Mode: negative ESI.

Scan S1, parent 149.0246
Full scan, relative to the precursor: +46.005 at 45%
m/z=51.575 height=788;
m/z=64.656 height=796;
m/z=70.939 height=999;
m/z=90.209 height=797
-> Best ion formula, uncertain: C8H5O3-. This scan alone may not settle the call. Much of the strong signal is not assigned to this ion. tR 818 s. CE 40.

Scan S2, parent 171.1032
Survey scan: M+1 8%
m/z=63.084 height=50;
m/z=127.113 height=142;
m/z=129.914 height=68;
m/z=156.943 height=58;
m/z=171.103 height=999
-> Composition C9H15O3-; not identified further. Possibly formed in the source. tR 820 s. CE 40.

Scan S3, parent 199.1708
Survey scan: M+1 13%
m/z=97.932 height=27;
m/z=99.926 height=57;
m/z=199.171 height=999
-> Composition C12H23O2-; not identified further. tR 819 s. CE 40.

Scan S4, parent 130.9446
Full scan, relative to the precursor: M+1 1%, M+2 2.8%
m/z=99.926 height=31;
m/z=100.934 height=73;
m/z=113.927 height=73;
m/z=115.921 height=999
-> Reads as inorganic or metal-containing ion. Confidence 0.80. tR 819 s. CE 40.

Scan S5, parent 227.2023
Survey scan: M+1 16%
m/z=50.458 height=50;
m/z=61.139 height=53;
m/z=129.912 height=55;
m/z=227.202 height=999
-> Composition C14H27O2-; not identified further. This scan alone may not settle the call. tR 818 s. CE 40.

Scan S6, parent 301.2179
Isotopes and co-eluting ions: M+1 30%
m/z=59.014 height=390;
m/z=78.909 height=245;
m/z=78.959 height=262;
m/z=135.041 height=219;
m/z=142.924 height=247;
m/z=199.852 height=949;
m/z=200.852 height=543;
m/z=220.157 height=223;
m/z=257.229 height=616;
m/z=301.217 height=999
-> Best ion formula, uncertain: C20H29O2-. Another ion of the same compound would help confirm this. Much of the strong signal is not assigned to this ion. tR 819 s. CE 40.

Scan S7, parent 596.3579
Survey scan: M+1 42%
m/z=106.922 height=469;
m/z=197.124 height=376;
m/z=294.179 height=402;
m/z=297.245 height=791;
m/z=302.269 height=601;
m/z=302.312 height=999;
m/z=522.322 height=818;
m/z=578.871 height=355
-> Best ion formula, uncertain: C28H55NO10P-. Class: Glycerophospholipids. This scan alone may not settle the call. Confidence 0.82. tR 817 s. CE 40.
Peaks: 297.245 C18H33O3-; 522.322 C25H49NO8P- loss of C3H6O2
Chance of each structure for C27H54NO8P [M+HCOO]-: CCCCCCCCCCCCCC(=O)OCC(O)COP(=O)(O)OCCNC(=O)CCCCCCC 0.08; CCCCCCCCCCCCCCCC(=O)OCC(O)COP(=O)(O)OCCNC(=O)CCCCC 0.04; CCCCCCCCCCCC(=O)OCC(O)COP(=O)(O)OCCNC(=O)CCCCCCCCC 0.04; CCCCCCCCCCCC(=O)NCCOP(=O)(O)OCC(O)COC(=O)CCCCCCCCC 0.03; none of these 0.81

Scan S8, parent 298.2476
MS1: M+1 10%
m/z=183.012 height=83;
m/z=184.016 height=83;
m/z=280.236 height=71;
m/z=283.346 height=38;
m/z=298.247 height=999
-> Composition C18H33O3-; not identified further. What was isolated is the M+1 isotope of that ion. tR 819 s. CE 40.

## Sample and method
Sample origin: Mus musculus
Mass spectrometer: Thermo Q Exactive HF hybrid Orbitrap
Material: anterior cingulate cortex
Genotype: wild type
Strain: FVB129 (wild-type control for FMR1)
Run details: sample source: Anterior Cingulate Cortex; treatment: WT; chromatography: Reversed phase; Thermo Hypersil GOLD aQ (100 x 2.1mm,1.9um)
Title: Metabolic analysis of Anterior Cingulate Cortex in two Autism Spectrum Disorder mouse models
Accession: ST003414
